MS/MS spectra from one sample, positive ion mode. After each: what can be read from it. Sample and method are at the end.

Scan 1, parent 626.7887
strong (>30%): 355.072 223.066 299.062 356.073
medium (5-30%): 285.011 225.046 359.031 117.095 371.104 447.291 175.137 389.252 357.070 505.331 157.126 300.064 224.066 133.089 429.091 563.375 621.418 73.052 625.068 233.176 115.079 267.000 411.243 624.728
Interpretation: Likely siloxane background ion. Confidence 0.95. Elutes at 542 s.

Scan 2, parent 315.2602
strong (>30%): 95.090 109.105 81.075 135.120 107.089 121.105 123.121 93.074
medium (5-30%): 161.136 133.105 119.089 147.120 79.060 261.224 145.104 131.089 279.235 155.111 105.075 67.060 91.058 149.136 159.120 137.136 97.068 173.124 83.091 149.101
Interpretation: Unassigned. Elutes at 350 s.

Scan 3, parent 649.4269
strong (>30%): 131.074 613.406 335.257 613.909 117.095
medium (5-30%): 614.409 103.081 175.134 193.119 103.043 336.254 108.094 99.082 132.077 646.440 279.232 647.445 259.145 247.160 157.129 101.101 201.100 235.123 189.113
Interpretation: Precursor loses 2 H2O to 613.406. Elutes at 464 s.

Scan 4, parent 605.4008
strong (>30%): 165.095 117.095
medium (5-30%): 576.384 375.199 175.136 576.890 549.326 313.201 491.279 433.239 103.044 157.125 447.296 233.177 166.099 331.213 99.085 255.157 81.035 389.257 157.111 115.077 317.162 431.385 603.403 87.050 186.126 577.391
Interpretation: No annotation. Elutes at 470 s.

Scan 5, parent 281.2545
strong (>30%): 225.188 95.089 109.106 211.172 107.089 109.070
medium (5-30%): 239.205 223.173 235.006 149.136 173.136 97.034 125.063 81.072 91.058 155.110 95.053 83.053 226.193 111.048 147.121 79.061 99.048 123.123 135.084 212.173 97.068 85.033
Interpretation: Unassigned. Elutes at 429 s.

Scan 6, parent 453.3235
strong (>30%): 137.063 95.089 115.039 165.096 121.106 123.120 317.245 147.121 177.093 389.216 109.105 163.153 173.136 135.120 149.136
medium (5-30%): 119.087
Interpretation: Tentative composition C24H46NaO6+. This scan alone may not settle the call. Elutes at 418 s.

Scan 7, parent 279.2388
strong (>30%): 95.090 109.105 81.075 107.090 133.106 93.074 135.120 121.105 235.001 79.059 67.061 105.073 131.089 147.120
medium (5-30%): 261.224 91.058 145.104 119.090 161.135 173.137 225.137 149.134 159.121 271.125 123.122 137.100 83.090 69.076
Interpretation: No confident match or formula. Elutes at 348 s.

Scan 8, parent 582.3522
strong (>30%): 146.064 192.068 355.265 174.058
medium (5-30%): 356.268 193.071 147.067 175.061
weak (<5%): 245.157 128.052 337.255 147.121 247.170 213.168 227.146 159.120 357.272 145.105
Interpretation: Tentative composition C30H50N3O6S+. What was isolated is the M+2 isotope of that ion. Confidence 0.54. Elutes at 380 s.

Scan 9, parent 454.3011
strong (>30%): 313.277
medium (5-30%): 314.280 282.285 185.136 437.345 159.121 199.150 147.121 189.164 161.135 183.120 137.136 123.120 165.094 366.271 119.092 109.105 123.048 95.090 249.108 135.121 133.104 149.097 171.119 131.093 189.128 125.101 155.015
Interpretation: Not annotated. Elutes at 400 s.

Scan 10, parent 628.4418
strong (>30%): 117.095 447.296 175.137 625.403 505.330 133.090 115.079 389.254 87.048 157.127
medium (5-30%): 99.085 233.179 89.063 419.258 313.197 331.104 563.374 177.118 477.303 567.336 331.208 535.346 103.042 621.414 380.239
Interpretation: Likely siloxane background ion. This scan alone may not settle the call. Confidence 0.93. Elutes at 540 s.

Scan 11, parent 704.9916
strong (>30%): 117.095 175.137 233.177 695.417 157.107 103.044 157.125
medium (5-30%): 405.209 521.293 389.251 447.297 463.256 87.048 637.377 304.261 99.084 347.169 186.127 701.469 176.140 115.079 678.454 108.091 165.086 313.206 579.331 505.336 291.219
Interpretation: Formula candidates: C19H22BrF3KN4O14+ (45% of fragment height). Elutes at 490 s.

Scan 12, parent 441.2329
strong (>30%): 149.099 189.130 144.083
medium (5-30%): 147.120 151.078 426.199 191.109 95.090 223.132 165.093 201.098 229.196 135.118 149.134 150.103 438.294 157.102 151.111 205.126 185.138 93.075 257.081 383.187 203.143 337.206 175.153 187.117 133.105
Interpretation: Unassigned. Elutes at 421 s.

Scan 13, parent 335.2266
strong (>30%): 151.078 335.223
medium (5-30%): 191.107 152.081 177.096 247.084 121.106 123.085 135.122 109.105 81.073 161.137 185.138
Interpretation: Formula candidates: C17H35O4S+ (43% of fragment height). Elutes at 364 s.

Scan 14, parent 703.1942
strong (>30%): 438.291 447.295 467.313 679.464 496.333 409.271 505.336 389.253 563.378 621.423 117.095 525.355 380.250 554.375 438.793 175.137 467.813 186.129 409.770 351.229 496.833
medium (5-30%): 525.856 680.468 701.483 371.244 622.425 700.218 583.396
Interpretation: Unassigned. Elutes at 685 s.

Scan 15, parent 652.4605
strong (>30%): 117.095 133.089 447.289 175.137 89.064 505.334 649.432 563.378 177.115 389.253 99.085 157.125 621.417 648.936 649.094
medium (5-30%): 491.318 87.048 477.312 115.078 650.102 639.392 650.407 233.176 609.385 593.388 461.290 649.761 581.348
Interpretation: Precursor loses CH5N to 621.417, C3H9N to 593.388. Elutes at 563 s.

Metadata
Species: Mus musculus
Mass spectrometer: impact
Preparation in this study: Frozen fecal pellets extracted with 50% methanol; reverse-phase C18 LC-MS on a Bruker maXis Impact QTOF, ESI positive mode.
Extract: 50% methanol
Infection phase: post
Health: Chagas disease (infected)
Latitude and longitude as deposited: 32.84 N, 117.26 W
Treatment: Trypanosoma cruzi infection (CL+Luc)
Material: feces
Time: day 49 post-infection
Method: LC-MS C18 positive ESI, maXis Impact
Repository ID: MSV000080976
